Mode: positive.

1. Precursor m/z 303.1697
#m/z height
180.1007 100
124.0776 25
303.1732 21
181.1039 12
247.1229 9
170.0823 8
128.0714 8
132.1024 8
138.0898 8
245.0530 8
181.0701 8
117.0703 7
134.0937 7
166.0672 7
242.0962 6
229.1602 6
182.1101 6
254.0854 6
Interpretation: C17H23N2O3+; most likely C17H22N2O3 as [M+H]+. No structure assigned. A better scan would help confirm this. Eluted at 2.9 min.
Peak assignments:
  180.1007: C10H14NO2+
  132.1024: C6H14NO2+
  117.0703: C9H9+

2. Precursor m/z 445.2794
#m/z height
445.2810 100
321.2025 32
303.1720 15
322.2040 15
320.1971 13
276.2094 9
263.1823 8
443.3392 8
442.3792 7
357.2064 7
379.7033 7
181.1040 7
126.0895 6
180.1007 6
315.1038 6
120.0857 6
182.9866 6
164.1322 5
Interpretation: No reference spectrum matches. No confident formula. Eluted at 2.9 min.

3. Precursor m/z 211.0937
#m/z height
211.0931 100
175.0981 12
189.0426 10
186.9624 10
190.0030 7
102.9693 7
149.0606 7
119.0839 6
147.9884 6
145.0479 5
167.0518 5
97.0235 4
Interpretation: Ion formula C9H16NaO4+; adduct and structure open. This ion alone may not settle the call. Eluted at 3.0 min.

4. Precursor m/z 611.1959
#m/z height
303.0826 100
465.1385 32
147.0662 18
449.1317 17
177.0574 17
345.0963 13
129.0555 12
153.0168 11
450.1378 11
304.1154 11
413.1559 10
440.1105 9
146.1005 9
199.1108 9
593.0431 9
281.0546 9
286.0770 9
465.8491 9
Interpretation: Ion formula C28H35O15+; adduct and structure open. Eluted at 3.0 min.

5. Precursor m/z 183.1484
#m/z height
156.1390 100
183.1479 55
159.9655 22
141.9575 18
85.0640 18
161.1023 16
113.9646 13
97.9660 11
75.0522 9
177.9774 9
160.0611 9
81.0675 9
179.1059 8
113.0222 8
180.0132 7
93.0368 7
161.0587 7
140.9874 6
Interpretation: Ion formula C10H19N2O+; adduct and structure open. A better scan would help confirm this. Eluted at 3.0 min.

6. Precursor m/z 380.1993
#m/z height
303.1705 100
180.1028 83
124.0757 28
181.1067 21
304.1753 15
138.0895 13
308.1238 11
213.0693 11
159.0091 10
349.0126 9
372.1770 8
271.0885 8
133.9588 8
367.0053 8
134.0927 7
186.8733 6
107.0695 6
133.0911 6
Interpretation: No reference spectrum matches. No confident formula. Low-mass fragments fit 124.0757 C7H10NO+, 107.0695 C4H11O3+. Eluted at 3.1 min.

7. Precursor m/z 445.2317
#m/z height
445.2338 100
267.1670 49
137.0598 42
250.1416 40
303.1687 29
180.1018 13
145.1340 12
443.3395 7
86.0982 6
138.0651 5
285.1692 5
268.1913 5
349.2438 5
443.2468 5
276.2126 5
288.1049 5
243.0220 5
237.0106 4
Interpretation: C24H33N2O6+; most likely C24H32N2O6 as [M+H]+. No structure assigned. A better scan would help confirm this. Eluted at 3.1 min.
Ranked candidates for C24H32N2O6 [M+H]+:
  JBIR-94, COc1cc(CCC(=O)NCCCCNC(=O)CCc2ccc(O)c(OC)c2)ccc1O: 35%
  something else: 65%
Peak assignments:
  445.2338: C24H33N2O6+ (precursor)
  303.1687: C17H23N2O3+
  285.1692: C15H25O5+
  180.1018: C10H14NO2+
  145.1340: C7H17N2O+
  137.0598: C8H9O2+

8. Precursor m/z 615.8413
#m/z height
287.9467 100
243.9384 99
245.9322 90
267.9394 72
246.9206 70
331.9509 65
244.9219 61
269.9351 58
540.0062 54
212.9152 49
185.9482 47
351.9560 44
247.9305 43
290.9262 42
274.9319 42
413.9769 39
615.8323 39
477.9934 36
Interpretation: Reads as inorganic or metal-containing ion. Eluted at 3.1 min.

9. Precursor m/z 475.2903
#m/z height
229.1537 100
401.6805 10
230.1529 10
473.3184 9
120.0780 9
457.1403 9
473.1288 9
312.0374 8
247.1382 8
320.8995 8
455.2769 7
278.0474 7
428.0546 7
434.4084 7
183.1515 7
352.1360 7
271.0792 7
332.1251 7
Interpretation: Tentative composition C25H39N4O5+. A better scan would help confirm this. Eluted at 3.2 min.
Peak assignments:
  230.1529: C15H20NO+
  229.1537: C11H21N2O3+

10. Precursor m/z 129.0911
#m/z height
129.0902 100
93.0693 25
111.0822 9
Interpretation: C7H13O2+; most likely C7H12O2 as [M+H]+. No structure assigned. Eluted at 3.2 min.
Ranked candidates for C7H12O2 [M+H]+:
  Cyclohexanecarboxylic acid, O=C(O)C1CCCCC1: 11%
  5-propyloxolan-2-one, CCCC1CCC(=O)O1: 4%
  2,6-Heptanedione, CC(=O)CCCC(C)=O: 4%
  something else: 81%
Peak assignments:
  129.0902: C7H13O2+ (precursor)
  93.0693: C7H9+ (loss of 2 H2O)

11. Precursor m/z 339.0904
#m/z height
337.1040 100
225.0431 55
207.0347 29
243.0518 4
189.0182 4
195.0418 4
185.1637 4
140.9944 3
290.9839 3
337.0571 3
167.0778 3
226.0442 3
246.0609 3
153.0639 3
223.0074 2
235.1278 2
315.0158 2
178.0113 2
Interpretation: Reads as siloxane background ion. Eluted at 3.3 min.

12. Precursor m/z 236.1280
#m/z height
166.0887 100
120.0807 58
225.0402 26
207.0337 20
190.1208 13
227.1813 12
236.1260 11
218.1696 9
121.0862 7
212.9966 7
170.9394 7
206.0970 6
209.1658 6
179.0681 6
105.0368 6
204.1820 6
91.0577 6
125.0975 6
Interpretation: C13H18NO3+; most likely C13H17NO3 as [M+H]+. No structure assigned. Much of the strong signal is not assigned to this ion. Eluted at 3.3 min.

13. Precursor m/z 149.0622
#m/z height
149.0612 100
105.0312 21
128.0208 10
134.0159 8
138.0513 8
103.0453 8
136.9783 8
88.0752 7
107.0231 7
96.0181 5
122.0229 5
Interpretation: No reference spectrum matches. No confident formula. Low-mass fragments fit 88.0752 C4H10NO+. Eluted at 3.4 min.

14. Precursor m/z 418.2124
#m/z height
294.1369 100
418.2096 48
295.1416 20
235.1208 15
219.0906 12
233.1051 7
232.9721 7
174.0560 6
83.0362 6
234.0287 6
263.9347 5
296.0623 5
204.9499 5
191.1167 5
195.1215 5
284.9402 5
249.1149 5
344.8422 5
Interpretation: Tentative composition C25H28N3O3+. A better scan would help confirm this. Eluted at 3.4 min.

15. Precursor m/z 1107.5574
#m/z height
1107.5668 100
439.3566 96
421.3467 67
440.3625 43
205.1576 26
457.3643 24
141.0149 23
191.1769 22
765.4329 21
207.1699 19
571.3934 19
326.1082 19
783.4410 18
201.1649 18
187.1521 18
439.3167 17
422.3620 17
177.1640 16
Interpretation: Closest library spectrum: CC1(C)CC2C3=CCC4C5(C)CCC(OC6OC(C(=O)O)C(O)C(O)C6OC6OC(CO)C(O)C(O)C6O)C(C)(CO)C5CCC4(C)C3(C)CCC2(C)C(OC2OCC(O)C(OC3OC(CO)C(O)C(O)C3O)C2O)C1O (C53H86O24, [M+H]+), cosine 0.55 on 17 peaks; too weak to name it. No confident formula. Eluted at 3.4 min.

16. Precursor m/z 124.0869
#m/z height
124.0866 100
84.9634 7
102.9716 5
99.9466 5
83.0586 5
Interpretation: Tentative composition C6H10N3+. Eluted at 3.5 min.

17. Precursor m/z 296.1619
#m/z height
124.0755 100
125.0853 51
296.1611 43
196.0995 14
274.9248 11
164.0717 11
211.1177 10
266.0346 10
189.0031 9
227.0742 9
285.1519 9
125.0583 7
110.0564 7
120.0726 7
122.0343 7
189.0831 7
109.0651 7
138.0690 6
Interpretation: Tentative composition C17H23NNaO2+. Eluted at 3.7 min.
Ranked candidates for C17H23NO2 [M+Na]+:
  Tilidine, CCOC(=O)C1(c2ccccc2)CCC=CC1N(C)C: 26%
  something else: 74%
Peak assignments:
  296.1611: C17H23NNaO2+ (precursor)
  125.0583: C7H9O2+
  124.0755: C7H10NO+
  110.0564: C4H9NNaO+
  109.0651: C7H9O+

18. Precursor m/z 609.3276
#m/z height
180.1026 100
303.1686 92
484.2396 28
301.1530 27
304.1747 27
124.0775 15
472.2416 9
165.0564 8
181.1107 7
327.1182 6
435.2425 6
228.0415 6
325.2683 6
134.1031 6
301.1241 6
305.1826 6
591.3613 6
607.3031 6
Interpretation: Tentative composition C33H45N4O7+. Eluted at 3.8 min.

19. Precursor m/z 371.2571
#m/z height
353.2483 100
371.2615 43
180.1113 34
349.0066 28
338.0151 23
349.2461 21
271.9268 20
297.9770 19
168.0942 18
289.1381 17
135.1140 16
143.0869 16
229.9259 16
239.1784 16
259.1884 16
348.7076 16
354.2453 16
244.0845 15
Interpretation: Ion formula C24H35O3+; adduct and structure open. A better scan would help confirm this. Much of the strong signal is not assigned to this ion. Eluted at 3.9 min.

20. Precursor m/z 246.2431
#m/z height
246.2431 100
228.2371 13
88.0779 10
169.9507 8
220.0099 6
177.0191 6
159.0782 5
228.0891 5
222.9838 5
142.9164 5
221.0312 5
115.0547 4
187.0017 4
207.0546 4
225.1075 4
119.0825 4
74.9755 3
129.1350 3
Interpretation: Tentative composition C14H32NO2+. A better scan would help confirm this. Eluted at 3.9 min.

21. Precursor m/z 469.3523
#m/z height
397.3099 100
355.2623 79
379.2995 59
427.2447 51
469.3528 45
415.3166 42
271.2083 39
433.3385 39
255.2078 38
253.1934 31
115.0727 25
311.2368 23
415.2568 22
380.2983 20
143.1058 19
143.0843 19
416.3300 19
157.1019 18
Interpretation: Tentative composition C27H49O6+. Eluted at 4.0 min.

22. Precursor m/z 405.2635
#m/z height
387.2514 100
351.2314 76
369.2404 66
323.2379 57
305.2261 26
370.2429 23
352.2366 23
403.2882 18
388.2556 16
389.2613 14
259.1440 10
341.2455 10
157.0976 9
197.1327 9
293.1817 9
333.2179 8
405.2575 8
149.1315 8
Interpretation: Ion formula C24H37O5+; adduct and structure open. A better scan would help confirm this. Eluted at 4.0 min.
Peak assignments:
  405.2575: C24H37O5+ (precursor)
  387.2514: C24H35O4+ (loss of H2O)
  369.2404: C24H33O3+ (loss of 2 H2O)
  351.2314: C24H31O2+ (loss of 3 H2O)
  341.2455: C23H33O2+ (loss of CH2O2 + H2O)
  305.2261: C23H29+
  197.1327: C15H17+
  149.1315: C11H17+

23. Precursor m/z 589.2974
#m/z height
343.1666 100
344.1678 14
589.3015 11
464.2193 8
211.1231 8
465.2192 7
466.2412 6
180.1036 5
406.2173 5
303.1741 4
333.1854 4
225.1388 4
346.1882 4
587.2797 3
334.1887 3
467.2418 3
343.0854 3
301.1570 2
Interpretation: Tentative composition C30H46NaO10+. This ion alone may not settle the call. Much of the strong signal is not assigned to this ion. Eluted at 4.1 min.

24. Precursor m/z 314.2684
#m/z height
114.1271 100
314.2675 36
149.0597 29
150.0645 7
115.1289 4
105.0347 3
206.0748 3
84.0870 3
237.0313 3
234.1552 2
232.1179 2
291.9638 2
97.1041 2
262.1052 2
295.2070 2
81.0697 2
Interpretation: C18H36NO3+; most likely C18H35NO3 as [M+H]+. No structure assigned. A better scan would help confirm this. Eluted at 4.1 min.
Peak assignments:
  314.2675: C18H36NO3+ (precursor)
  114.1271: C7H16N+

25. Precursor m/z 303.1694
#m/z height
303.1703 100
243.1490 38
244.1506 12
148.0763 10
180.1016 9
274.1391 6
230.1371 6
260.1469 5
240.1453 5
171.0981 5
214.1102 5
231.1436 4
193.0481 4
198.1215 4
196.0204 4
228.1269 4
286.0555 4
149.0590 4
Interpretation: Ion formula C17H23N2O3+; adduct and structure open. A better scan would help confirm this. Eluted at 4.1 min.

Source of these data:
Source: Homo sapiens
Mass spectrometer: impact
Sample: time: day 12; material: feces; clinical group: healthy; method: C18 reverse phase, ESI positive, Maxis Impact HD; extract: ethanol-water (9:1)
Dataset: Malawi Legume Study
MassIVE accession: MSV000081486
